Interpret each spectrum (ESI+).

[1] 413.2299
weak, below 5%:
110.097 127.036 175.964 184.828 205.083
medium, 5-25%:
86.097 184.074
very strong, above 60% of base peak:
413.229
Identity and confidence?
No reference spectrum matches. Formula: undetermined. By mass alone: 110.097 C7H12N+, 86.097 C5H12N+. Elutes at 6.3 min.

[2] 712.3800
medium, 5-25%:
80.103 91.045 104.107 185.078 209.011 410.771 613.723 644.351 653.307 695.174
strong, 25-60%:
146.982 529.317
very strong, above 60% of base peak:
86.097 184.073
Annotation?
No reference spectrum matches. Formula: undetermined. Neutral losses: C3H9N to 653.307. By mass alone: 104.107 C5H14NO+, 86.097 C5H12N+. Elutes at 6.5 min.

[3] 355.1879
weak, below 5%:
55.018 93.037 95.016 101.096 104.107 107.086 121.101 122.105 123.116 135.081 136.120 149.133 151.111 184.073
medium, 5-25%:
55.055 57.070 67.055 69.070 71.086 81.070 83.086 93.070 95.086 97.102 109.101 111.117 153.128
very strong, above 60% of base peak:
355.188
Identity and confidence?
Likely formula C20H28O4 ([M+Na]+, ion C20H28NaO4+). (p = 0.82). Elutes at 6.5 min.
Peak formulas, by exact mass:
55.018 C3H3O+
55.055 C4H7+
57.070 C4H9+
67.055 C5H7+
69.070 C5H9+
71.086 C5H11+
81.070 C6H9+
83.086 C6H11+
93.070 C7H9+
95.086 C7H11+
97.102 C7H13+
101.096 C6H13O+
107.086 C8H11+
109.101 C8H13+
111.117 C8H15+
121.101 C9H13+
123.116 C9H15+
135.081 C9H11O+
149.133 C11H17+
153.128 C10H17O+
184.073 C9H12O4+•
355.188 C20H28NaO4+ precursor

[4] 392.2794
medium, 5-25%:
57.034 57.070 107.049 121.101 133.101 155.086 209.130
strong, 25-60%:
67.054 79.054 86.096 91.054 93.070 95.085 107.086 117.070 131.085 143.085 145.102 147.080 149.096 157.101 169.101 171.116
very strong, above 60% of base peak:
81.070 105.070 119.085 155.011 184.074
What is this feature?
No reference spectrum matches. Formula: undetermined. By mass alone: 171.116 C13H15+, 169.101 C13H13+, 157.101 C12H13+, 155.086 C12H11+, 149.096 C10H13O+, 145.102 C11H13+, 143.085 C11H11+, 133.101 C10H13+, 131.085 C10H11+, 121.101 C9H13+, 119.085 C9H11+, 117.070 C9H9+, 107.086 C8H11+, 105.070 C8H9+, 95.085 C7H11+, 93.070 C7H9+, 91.054 C7H7+, 86.096 C5H12N+, 81.070 C6H9+, 79.054 C6H7+, 67.054 C5H7+, 57.070 C4H9+, 57.034 C3H5O+. Elutes at 6.6 min.

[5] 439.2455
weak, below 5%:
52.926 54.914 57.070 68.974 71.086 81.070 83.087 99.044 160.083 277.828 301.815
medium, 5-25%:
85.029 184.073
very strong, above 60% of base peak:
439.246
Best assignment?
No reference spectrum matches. Formula candidates: C20H40O8P+, score 0.40; C25H36NaO5+, score 0.10. By mass alone: 85.029 C4H5O2+, 81.070 C6H9+, 71.086 C5H11+, 57.070 C4H9+. Elutes at 6.7 min.

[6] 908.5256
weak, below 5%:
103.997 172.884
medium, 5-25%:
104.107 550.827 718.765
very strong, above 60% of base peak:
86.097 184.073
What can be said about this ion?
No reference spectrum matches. Formula: undetermined. By mass alone: 104.107 C5H14NO+, 86.097 C5H12N+. Elutes at 6.9 min.

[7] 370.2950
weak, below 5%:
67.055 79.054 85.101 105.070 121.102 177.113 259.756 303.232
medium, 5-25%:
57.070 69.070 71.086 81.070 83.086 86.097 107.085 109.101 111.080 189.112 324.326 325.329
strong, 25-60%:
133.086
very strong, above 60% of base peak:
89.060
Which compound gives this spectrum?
Tentative composition C21H40NO4+. (p = 0.89). Elutes at 7.0 min.
Peak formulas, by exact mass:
57.070 C4H9+
67.055 C5H7+
69.070 C5H9+
71.086 C5H11+
79.054 C6H7+
81.070 C6H9+
83.086 C6H11+
85.101 C6H13+
86.097 C5H12N+
105.070 C8H9+
107.085 C8H11+
109.101 C8H13+
111.080 C7H11O+
121.102 C9H13+
189.112 C9H17O4+
303.232 C20H31O2+ (loss of CH9NO2)

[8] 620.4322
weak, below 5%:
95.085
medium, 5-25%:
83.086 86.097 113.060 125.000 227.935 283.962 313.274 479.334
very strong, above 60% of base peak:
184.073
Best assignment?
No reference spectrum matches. Formula: undetermined. By mass alone: 113.060 C6H9O2+, 86.097 C5H12N+, 83.086 C6H11+. Elutes at 7.0 min.

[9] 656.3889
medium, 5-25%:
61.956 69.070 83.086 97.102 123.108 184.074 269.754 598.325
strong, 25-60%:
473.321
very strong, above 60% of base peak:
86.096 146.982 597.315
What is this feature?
Tentatively the lipid PC 24:2;O (C32H60NO9P, [M+Na]+). (p = 0.58). Elutes at 7.2 min.
Peak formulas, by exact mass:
69.070 C5H9+
83.086 C6H11+
86.096 C5H12N+
97.102 C7H13+
146.982 C2H5NaO4P+
597.315 C29H51NaO9P+ (loss of C3H9N)

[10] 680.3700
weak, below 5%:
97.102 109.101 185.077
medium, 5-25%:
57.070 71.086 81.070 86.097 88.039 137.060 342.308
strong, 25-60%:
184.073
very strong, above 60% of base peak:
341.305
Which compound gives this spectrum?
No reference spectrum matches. Formula: undetermined. By mass alone: 88.039 C3H6NO2+, 86.097 C5H12N+, 81.070 C6H9+, 71.086 C5H11+, 57.070 C4H9+. Elutes at 7.2 min.

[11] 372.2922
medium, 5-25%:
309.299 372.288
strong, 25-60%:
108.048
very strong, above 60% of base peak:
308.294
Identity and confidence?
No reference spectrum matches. Formula candidates: C21H42NO2S+, score 0.77. Top candidate: [M+H]+ of C21H41NO2S. Under C21H42NO2S+: peaks explained: 308.294 C20H38NO+, 108.048 C3H10NOS+. Elutes at 7.3 min.

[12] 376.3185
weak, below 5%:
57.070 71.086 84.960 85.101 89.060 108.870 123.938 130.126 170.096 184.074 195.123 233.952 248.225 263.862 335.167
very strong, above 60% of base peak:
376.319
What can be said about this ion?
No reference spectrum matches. Formula: undetermined. By mass alone: 170.096 C12H12N+, 89.060 C4H9O2+, 85.101 C6H13+, 71.086 C5H11+, 57.070 C4H9+. Elutes at 7.3 min.

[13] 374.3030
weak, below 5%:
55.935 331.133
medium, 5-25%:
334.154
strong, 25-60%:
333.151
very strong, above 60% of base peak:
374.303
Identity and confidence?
Ion formula C22H41NNaO2+; adduct and structure open. Another ion of the same compound would help confirm this. Elutes at 7.5 min.

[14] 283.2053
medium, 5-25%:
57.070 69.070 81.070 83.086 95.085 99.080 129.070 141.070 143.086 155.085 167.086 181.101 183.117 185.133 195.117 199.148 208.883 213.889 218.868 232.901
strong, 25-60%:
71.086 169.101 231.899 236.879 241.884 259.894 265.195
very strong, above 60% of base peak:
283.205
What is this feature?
Ion formula C20H27O+; adduct and structure open. (p = 0.98). Elutes at 7.5 min.
Peak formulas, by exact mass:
57.070 C4H9+
69.070 C5H9+
71.086 C5H11+
81.070 C6H9+
83.086 C6H11+
95.085 C7H11+
99.080 C6H11O+
129.070 C10H9+
141.070 C11H9+
143.086 C11H11+
155.085 C12H11+
167.086 C13H11+
169.101 C13H13+
181.101 C14H13+
183.117 C14H15+
185.133 C14H17+ (loss of C6H10O)
195.117 C15H15+ (loss of C5H12O)
199.148 C15H19+ (loss of C5H8O)
265.195 C20H25+ (loss of H2O)
283.205 C20H27O+ precursor

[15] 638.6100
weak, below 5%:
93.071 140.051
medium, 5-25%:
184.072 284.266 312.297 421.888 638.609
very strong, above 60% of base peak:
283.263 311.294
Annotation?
Tentative composition C40H80NO4+. (p = 0.85). Elutes at 8.0 min.
Peak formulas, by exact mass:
93.071 C7H9+
283.263 C18H35O2+
311.294 C20H39O2+
638.609 C40H80NO4+ precursor

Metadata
Sample origin: Mus musculus
Instrument: Q Exactive
Sample metadata: material: kidney; extract: methanol-water (1:1); sex: female; method: C18 reverse phase, positive ESI, Q Exactive
Data set: ABX 3D Mouse Plates 17-21
MassIVE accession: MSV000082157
